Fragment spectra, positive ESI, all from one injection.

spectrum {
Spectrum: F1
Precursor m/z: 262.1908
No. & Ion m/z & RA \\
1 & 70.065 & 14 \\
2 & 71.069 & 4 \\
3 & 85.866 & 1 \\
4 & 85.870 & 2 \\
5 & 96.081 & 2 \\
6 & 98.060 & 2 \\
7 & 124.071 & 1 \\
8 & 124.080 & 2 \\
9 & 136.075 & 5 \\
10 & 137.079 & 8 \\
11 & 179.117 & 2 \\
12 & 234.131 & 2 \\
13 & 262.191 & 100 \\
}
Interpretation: Tentative composition C15H24N3O+. Confidence 0.51. Elutes at 6.4 min.
Peak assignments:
  70.065 = C4H8N+
  96.081 = C6H10N+
  98.060 = C5H8NO+
  136.075 = C8H10NO+
  179.117 = C10H15N2O+ (loss of C5H9N)
  262.191 = C15H24N3O+ (precursor)

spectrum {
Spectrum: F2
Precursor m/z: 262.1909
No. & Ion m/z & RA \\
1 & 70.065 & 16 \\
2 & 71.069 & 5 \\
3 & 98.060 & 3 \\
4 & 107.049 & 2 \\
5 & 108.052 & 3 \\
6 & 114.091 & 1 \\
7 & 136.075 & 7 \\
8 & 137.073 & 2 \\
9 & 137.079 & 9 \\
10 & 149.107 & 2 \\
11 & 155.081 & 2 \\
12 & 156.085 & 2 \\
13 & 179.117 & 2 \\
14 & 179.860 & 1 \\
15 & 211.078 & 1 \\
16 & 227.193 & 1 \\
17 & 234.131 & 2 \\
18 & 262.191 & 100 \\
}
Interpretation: Tentative composition C15H24N3O+. Confidence 0.51. Elutes at 6.4 min.
Peak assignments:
  70.065 = C4H8N+
  98.060 = C5H8NO+
  107.049 = C7H7O+
  114.091 = C6H12NO+
  136.075 = C8H10NO+
  149.107 = C9H13N2+
  179.117 = C10H15N2O+ (loss of C5H9N)
  262.191 = C15H24N3O+ (precursor)

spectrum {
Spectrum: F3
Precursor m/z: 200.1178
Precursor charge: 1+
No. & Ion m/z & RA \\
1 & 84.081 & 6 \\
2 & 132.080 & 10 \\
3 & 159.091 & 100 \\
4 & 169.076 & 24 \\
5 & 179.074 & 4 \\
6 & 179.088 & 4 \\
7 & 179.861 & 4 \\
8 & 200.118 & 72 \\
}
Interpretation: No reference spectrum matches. Tentative formulas, best first: C12H14N3+ (score 0.86, explains 49%). Top candidate: [M+H]+ of C12H13N3. Assuming C12H14N3+: fragments: 169.076 C11H9N2+, 159.091 C10H11N2+, 132.080 C9H10N+, 84.081 C5H10N+. Precursor loses CH5N to 169.076. Elutes at 6.7 min.

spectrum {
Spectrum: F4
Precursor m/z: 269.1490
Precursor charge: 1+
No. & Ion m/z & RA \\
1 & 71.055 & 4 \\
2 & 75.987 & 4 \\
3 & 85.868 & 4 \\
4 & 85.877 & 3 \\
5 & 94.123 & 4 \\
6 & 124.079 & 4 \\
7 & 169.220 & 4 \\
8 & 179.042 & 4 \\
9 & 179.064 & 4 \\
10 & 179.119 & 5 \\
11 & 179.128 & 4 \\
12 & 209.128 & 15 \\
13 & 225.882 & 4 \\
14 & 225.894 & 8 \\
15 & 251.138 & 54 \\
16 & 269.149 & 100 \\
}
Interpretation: Likely formula C13H20N2O4 ([M+H]+, ion C13H21N2O4+). Confidence 0.79. Elutes at 6.7 min.
Candidates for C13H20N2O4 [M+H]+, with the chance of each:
  6% N-[3-[bis(2-hydroxyethyl)amino]-4-methoxyphenyl]acetamide, COc1ccc(NC(C)=O)cc1N(CCO)CCO
  4% COCc1cc(CC2CNCCC2CC(=O)O)no1
  4% CC12CNCC(C)(CN(C(=O)CCC(=O)O)C1)C2=O
  3% CC=CN=C1CC(C)(O)CC(NCC(=O)O)=C1OC (in silico)
  83% other
Peak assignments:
  209.128 = C11H17N2O2+ (loss of C2H4O2)
  251.138 = C13H19N2O3+ (loss of H2O)
  269.149 = C13H21N2O4+ (precursor)

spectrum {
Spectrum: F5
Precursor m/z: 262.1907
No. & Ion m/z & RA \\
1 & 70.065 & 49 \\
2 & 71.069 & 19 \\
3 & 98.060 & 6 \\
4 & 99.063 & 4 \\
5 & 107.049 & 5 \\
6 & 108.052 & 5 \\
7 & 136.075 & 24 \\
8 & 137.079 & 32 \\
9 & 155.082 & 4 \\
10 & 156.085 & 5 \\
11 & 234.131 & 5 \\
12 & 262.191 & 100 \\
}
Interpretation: Tentative composition C15H24N3O+. Confidence 0.51. Elutes at 6.3 min.
Peak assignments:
  70.065 = C4H8N+
  98.060 = C5H8NO+
  107.049 = C7H7O+
  136.075 = C8H10NO+
  262.191 = C15H24N3O+ (precursor)

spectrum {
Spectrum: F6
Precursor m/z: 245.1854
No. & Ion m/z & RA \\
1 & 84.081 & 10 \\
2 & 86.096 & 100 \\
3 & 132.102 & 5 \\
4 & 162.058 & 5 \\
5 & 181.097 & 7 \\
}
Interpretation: [M+H]+ of C12H24N2O3; a weak lead is H-Leu-Ile-OH, CCC(C)C(NC(=O)C(N)CC(C)C)C(=O)O or something close to it. Class: Carboxylic acids and derivatives. Confidence 0.55. Elutes at 6.9 min.
Peak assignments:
  84.081 = C5H10N+
  86.096 = C5H12N+
  132.102 = C6H14NO2+

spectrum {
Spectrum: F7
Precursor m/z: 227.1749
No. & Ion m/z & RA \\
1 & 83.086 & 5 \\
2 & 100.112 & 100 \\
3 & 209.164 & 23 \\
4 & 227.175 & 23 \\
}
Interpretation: [M+H]+ of C12H22N2O2; best candidate, uncertain: 1,8-diazacyclotetradecane-2,7-dione, O=C1CCCCC(=O)NCCCCCCN1. Confidence 0.62. Elutes at 6.2 min.
Candidates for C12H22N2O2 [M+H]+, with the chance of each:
  62% 1,8-diazacyclotetradecane-2,7-dione, O=C1CCCCC(=O)NCCCCCCN1
  38% other
Peak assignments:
  83.086 = C6H11+
  100.112 = C6H14N+
  209.164 = C12H21N2O+ (loss of H2O)
  227.175 = C12H23N2O2+ (precursor)

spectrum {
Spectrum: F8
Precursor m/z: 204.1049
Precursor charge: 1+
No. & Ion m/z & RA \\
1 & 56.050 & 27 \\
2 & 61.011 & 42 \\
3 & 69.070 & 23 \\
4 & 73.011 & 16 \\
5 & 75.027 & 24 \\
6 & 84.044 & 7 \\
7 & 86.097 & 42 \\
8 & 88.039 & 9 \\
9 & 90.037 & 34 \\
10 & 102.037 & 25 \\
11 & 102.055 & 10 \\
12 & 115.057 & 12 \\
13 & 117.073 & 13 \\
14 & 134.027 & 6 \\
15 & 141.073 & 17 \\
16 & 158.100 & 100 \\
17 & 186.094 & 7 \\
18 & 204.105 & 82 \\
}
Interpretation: Likely formula C9H17NO2S ([M+H]+, ion C9H18NO2S+). Class: Carboxylic acids and derivatives. Confidence 0.89. Elutes at 6.8 min.
Candidates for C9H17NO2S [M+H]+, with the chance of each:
  38% 2-(2-methylpropyl)-1,3-thiazinane-4-carboxylic acid, CC(C)CC1NC(C(=O)O)CCS1
  16% 2-butan-2-yl-1,3-thiazinane-4-carboxylic acid, CCC(C)C1NC(C(=O)O)CCS1
  46% other
Peak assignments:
  56.050 = C3H6N+
  61.011 = C2H5S+
  69.070 = C5H9+
  73.011 = C3H5S+
  75.027 = C3H7S+
  84.044 = C4H6NO+
  86.097 = C5H12N+
  88.039 = C3H6NO2+
  90.037 = C3H8NS+
  102.037 = C4H8NS+
  102.055 = C4H8NO2+
  115.057 = C6H11S+ (loss of C3H7NO2)
  117.073 = C6H13S+ (loss of C3H5NO2)
  134.027 = C4H8NO2S+ (loss of C5H10)
  141.073 = C8H13S+ (loss of CH5NO2)
  158.100 = C8H16NS+ (loss of CH2O2)
  186.094 = C9H16NOS+ (loss of H2O)
  204.105 = C9H18NO2S+ (precursor)

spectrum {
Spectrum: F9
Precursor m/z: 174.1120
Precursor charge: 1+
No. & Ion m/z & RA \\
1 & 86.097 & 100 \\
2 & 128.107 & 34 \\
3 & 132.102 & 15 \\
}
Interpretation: [M+H]+ of C8H15NO3; a weak lead is N-acetyl-l-leucine, CC(=O)NC(CC(C)C)C(=O)O or something close to it. Class: Carboxylic acids and derivatives. Confidence 0.63. Elutes at 7.2 min.
Candidates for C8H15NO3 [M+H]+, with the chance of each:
  63% N-acetyl-l-leucine, CC(=O)NC(CC(C)C)C(=O)O
  6% N-Acetyl-allo-isoleucine, CCC(C)C(NC(C)=O)C(=O)O
  6% N-acetyl-d-norleucine, CCCCC(NC(C)=O)C(=O)O
  25% other
Peak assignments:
  86.097 = C5H12N+ (loss of C3H4O3)
  128.107 = C7H14NO+ (loss of CH2O2)
  132.102 = C6H14NO2+ (loss of C2H2O)

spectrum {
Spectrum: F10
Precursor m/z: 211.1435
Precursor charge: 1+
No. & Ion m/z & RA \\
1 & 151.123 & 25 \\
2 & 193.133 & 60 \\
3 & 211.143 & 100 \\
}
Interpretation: Likely formula C11H18N2O2 ([M+H]+, ion C11H19N2O2+). Confidence 0.72. Elutes at 6.4 min.
Peak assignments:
  151.123 = C9H15N2+ (loss of C2H4O2)
  193.133 = C11H17N2O+ (loss of H2O)
  211.143 = C11H19N2O2+ (precursor)

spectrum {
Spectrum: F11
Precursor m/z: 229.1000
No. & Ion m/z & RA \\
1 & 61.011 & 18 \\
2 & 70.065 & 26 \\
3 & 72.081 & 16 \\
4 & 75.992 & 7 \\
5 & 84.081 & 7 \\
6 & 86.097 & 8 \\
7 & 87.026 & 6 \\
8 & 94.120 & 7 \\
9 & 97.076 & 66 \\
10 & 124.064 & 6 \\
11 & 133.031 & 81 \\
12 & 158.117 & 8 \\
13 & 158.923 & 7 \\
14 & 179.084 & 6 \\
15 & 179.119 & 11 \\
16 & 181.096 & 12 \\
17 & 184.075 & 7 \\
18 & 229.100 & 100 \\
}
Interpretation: Likely formula C10H16N2O2S ([M+H]+, ion C10H17N2O2S+). Confidence 0.70. Elutes at 6.3 min.
Peak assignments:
  61.011 = C2H5S+
  70.065 = C4H8N+
  72.081 = C4H10N+
  84.081 = C5H10N+
  86.097 = C5H12N+
  87.026 = C4H7S+
  97.076 = C5H9N2+
  133.031 = C5H9O2S+ (loss of C5H8N2)
  158.117 = C8H16NO2+ (loss of C2HNS)
  179.084 = C6H15N2O2S+ (loss of C4H2)
  181.096 = C9H13N2O2+ (loss of CH4S)
  229.100 = C10H17N2O2S+ (precursor)

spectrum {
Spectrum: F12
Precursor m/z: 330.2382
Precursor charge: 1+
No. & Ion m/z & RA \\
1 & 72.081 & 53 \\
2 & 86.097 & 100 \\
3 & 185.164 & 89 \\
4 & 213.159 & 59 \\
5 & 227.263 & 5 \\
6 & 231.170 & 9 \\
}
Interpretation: Likely formula C16H31N3O4 ([M+H]+, ion C16H32N3O4+). Confidence 0.98. Elutes at 7.1 min.
Candidates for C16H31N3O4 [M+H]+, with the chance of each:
  11% Leu-Val-Val, CC(C)CC(N)C(=O)NC(C(=O)NC(C(=O)O)C(C)C)C(C)C
  5% Ile-Val-Val, CCC(C)C(N)C(=O)NC(C(=O)NC(C(=O)O)C(C)C)C(C)C
  5% Val-Ile-Val, CCC(C)C(NC(=O)C(N)C(C)C)C(=O)NC(C(=O)O)C(C)C
  3% Val-Leu-Val, CC(C)CC(NC(=O)C(N)C(C)C)C(=O)NC(C(=O)O)C(C)C
  76% other
Peak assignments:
  72.081 = C4H10N+
  86.097 = C5H12N+
  185.164 = C10H21N2O+
  213.159 = C11H21N2O2+
  231.170 = C11H23N2O3+ (loss of C5H9NO)

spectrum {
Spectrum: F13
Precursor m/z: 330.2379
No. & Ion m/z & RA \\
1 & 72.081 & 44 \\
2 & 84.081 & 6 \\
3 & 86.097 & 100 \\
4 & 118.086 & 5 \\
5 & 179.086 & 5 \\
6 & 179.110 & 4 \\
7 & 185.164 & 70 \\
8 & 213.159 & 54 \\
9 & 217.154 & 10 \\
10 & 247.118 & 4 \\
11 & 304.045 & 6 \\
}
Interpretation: Likely formula C16H31N3O4 ([M+H]+, ion C16H32N3O4+). Confidence 0.97. Elutes at 7.3 min.
Candidates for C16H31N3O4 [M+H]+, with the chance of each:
  11% Leu-Val-Val, CC(C)CC(N)C(=O)NC(C(=O)NC(C(=O)O)C(C)C)C(C)C
  5% Ile-Val-Val, CCC(C)C(N)C(=O)NC(C(=O)NC(C(=O)O)C(C)C)C(C)C
  5% Val-Ile-Val, CCC(C)C(NC(=O)C(N)C(C)C)C(=O)NC(C(=O)O)C(C)C
  3% Val-Leu-Val, CC(C)CC(NC(=O)C(N)C(C)C)C(=O)NC(C(=O)O)C(C)C
  76% other
Peak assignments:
  72.081 = C4H10N+
  84.081 = C5H10N+
  86.097 = C5H12N+
  118.086 = C5H12NO2+
  185.164 = C10H21N2O+
  213.159 = C11H21N2O2+
  217.154 = C10H21N2O3+

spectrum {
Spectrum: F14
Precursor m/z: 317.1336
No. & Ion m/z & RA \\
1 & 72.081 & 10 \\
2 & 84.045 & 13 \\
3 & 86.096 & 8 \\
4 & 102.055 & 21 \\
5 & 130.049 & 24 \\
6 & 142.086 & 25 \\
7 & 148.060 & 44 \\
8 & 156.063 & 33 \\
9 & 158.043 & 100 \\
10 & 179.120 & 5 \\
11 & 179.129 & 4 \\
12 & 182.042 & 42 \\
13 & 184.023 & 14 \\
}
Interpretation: Tentative composition C13H21N2O7+. Class: Carboxylic acids and derivatives. Confidence 0.68. Elutes at 6.4 min.
Peak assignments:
  72.081 = C4H10N+
  84.045 = C4H6NO+
  86.096 = C5H12N+
  102.055 = C4H8NO2+
  130.049 = C5H8NO3+
  142.086 = C7H12NO2+
  148.060 = C5H10NO4+

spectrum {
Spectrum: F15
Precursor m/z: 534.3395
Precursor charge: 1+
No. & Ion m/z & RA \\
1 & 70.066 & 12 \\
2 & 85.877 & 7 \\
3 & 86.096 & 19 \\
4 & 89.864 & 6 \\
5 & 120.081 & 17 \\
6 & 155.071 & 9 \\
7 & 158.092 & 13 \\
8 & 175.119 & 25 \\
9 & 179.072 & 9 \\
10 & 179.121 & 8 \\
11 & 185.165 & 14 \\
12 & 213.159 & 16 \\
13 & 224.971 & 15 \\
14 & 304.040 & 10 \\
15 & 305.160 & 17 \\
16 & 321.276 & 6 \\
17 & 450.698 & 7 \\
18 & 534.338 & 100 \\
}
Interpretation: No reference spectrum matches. No formula scored well. Fragments with one fitting formula: 158.092 C6H12N3O2+, 120.081 C8H10N+, 86.096 C5H12N+. Often a marker: 120.081 (phenylalanine immonium), 86.096 (leucine or isoleucine immonium); isomers are possible. Elutes at 7.1 min.

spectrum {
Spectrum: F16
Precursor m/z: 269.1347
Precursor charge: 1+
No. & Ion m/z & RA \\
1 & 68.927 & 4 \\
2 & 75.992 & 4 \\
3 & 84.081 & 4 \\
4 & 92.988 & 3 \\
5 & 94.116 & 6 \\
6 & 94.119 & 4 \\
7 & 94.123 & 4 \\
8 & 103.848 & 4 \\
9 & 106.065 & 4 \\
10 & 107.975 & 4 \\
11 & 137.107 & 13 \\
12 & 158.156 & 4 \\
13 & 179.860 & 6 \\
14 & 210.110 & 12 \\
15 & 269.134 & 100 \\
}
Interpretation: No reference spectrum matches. No formula scored well. Elutes at 6.9 min.

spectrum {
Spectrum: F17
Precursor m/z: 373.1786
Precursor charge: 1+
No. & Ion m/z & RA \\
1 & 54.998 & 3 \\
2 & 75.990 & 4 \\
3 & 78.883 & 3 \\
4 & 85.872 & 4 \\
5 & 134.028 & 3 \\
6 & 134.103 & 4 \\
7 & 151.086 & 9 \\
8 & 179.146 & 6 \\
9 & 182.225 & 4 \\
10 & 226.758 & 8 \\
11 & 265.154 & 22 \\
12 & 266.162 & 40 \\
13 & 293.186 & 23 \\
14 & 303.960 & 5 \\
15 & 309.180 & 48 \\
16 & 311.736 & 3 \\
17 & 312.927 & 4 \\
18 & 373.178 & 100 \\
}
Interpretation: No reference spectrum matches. Tentative formulas, best first: C17H29N2O5S+ (score 0.10, explains 55%). Fragments with one fitting formula: 151.086 C8H11N2O+. Elutes at 6.2 min.

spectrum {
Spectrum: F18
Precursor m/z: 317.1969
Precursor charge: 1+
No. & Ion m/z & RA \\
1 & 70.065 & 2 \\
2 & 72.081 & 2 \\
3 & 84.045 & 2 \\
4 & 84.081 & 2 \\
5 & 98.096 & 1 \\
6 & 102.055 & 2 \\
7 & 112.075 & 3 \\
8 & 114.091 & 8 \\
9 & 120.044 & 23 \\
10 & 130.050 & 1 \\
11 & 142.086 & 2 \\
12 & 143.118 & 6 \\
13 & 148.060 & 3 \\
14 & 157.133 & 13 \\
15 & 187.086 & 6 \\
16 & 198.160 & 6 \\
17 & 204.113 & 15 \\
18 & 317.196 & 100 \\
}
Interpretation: Tentative composition C17H25N4O2+. Confidence 0.51. Elutes at 6.2 min.
Candidates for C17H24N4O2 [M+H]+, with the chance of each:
  16% CC(=O)NCCCCN1CCCN2C(=O)c3ccccc3NC12 (in silico)
  84% other
Peak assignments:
  70.065 = C4H8N+
  72.081 = C4H10N+
  84.045 = C4H6NO+
  84.081 = C5H10N+
  98.096 = C6H12N+
  102.055 = C4H8NO2+
  112.075 = C6H10NO+
  114.091 = C6H12NO+
  120.044 = C7H6NO+
  142.086 = C7H12NO2+
  143.118 = C7H15N2O+
  157.133 = C8H17N2O+
  187.086 = C11H11N2O+
  198.160 = C10H20N3O+
  204.113 = C11H14N3O+
  317.196 = C17H25N4O2+ (precursor)

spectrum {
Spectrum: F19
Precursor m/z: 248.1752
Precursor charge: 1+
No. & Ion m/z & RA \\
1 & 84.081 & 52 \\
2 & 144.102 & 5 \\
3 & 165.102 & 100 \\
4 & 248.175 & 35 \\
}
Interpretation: Likely formula C14H21N3O ([M+H]+, ion C14H22N3O+). Confidence 0.80. Elutes at 6.4 min.
Candidates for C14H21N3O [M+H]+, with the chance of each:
  34% 3-pyrrolidin-1-yl-5-[[(2S)-pyrrolidin-2-yl]methoxy]pyridine, c1ncc(N2CCCC2)cc1OCC1CCCN1
  6% 4-cyclopentyl-2-piperidin-2-yl-1H-pyrimidin-6-one, O=c1cc(C2CCCC2)nc(C2CCCCN2)[nH]1
  60% other
Peak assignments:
  84.081 = C5H10N+
  165.102 = C9H13N2O+ (loss of C5H9N)
  248.175 = C14H22N3O+ (precursor)

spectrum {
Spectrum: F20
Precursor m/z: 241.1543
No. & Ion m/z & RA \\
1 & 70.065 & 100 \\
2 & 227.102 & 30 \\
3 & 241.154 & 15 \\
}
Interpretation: Tentative composition C12H21N2O3+. Confidence 0.85. Elutes at 6.8 min.
Peak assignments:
  70.065 = C4H8N+
  241.154 = C12H21N2O3+ (precursor)

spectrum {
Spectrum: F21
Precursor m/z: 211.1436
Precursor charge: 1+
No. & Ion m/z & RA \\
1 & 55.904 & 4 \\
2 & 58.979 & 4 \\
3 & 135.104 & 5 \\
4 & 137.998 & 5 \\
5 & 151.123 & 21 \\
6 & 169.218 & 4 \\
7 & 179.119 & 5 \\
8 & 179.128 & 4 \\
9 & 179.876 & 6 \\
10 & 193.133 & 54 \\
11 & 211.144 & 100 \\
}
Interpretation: Ion formula C11H19N2O2+; adduct and structure open. A better scan would help confirm this. Confidence 0.98. Elutes at 6.4 min.
Peak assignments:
  151.123 = C9H15N2+ (loss of C2H4O2)
  193.133 = C11H17N2O+ (loss of H2O)
  211.144 = C11H19N2O2+ (precursor)

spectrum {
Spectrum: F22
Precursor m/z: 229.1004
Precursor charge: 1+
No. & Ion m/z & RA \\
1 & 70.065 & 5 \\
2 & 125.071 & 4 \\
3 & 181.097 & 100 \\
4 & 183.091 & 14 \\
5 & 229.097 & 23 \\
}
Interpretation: [M+H]+ of C10H16N2O2S; a weak lead is cyclo(methionylpropyl), CSCCC1NC(=O)C2CCCN2C1=O or something close to it. Confidence 0.57. Elutes at 7.0 min.
Candidates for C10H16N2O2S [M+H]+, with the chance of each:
  57% cyclo(methionylpropyl), CSCCC1NC(=O)C2CCCN2C1=O
  43% other
Peak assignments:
  70.065 = C4H8N+
  125.071 = C6H9N2O+
  181.097 = C9H13N2O2+ (loss of CH4S)

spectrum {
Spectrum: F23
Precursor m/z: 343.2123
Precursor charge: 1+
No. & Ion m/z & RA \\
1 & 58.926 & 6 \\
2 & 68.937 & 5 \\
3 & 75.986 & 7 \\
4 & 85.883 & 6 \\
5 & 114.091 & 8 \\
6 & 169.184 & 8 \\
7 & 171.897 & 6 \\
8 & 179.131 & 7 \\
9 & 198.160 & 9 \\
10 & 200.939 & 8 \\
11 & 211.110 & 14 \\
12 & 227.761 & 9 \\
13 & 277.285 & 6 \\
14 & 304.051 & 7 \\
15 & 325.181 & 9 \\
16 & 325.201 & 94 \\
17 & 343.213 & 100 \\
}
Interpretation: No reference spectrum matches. Tentative formulas, best first: C19H27N4O2+ (score 0.73, explains 43%). Top candidate: [M+H]+ of C19H26N4O2. Assuming C19H27N4O2+: peaks explained: 325.201 C19H25N4O+, 198.160 C10H20N3O+, 114.091 C6H12NO+. Precursor loses H2O to 325.201. Elutes at 7.0 min.

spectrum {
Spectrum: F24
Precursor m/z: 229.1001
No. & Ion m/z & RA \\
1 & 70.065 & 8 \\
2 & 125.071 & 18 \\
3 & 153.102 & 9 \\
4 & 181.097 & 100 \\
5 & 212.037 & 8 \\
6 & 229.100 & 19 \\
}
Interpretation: [M+H]+ of C10H16N2O2S; a weak lead is cyclo(methionylpropyl), CSCCC1NC(=O)C2CCCN2C1=O or something close to it. Confidence 0.58. Elutes at 6.7 min.
Candidates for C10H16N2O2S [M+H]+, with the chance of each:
  58% cyclo(methionylpropyl), CSCCC1NC(=O)C2CCCN2C1=O
  42% other
Peak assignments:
  70.065 = C4H8N+
  125.071 = C6H9N2O+
  153.102 = C8H13N2O+ (loss of C2H4OS)
  181.097 = C9H13N2O2+ (loss of CH4S)
  229.100 = C10H17N2O2S+ (precursor)

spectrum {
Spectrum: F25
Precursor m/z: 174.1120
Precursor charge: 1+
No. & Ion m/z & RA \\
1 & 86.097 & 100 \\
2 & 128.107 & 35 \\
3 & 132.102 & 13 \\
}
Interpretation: [M+H]+ of C8H15NO3; a weak lead is N-acetyl-l-leucine, CC(=O)NC(CC(C)C)C(=O)O or something close to it. Class: Carboxylic acids and derivatives. Confidence 0.63. Elutes at 7.2 min.
Candidates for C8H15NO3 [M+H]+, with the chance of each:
  63% N-acetyl-l-leucine, CC(=O)NC(CC(C)C)C(=O)O
  6% N-Acetyl-allo-isoleucine, CCC(C)C(NC(C)=O)C(=O)O
  6% N-acetyl-d-norleucine, CCCCC(NC(C)=O)C(=O)O
  25% other
Peak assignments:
  86.097 = C5H12N+ (loss of C3H4O3)
  128.107 = C7H14NO+ (loss of CH2O2)
  132.102 = C6H14NO2+ (loss of C2H2O)

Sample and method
Run details: method: positive ionization, MS/MS, C18 HPLC-HRMS; run type: pooled QC
Dataset: Comparative metabolomics with Metaboseek reveals functions of peroxisomal alpha-oxidation in C. elegans
MassIVE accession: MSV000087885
